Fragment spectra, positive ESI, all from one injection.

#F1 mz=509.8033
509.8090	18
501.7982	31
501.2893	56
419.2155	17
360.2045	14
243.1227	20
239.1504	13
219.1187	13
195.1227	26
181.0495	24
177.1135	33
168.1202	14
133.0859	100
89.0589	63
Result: Small ions: 89.0589 C4H9O2+. It comes off at 196 s.

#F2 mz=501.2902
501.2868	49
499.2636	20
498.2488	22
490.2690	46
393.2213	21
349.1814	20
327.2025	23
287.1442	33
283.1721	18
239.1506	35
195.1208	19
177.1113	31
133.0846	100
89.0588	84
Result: Ion formula probably C22H45O12+. Estimated probability 0.57. It comes off at 196 s.
Annotated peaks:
  89.0588 = C4H9O2+
  133.0846 = C6H13O3+
  177.1113 = C8H17O4+
  195.1208 = C8H19O5+
  239.1506 = C10H23O6+
  327.2025 = C14H31O8+
  501.2868 = precursor

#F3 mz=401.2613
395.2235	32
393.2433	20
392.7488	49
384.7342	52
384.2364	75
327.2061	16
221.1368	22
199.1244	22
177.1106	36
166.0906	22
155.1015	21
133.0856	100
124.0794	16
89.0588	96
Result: Precursor loses NH3 to 384.2364. Small ions: 89.0588 C4H9O2+. Candidate ion formulas, none certain: C20H37N2O6+ 0.20. It comes off at 196 s.

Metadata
Organism or sample type: Homo sapiens
Instrument: maXis
This injection: material: skin swab, Face; clinical group: healthy; treatment: personal products resumed; method: C18 positive ESI, maXis Q-TOF; time: week 9
Study: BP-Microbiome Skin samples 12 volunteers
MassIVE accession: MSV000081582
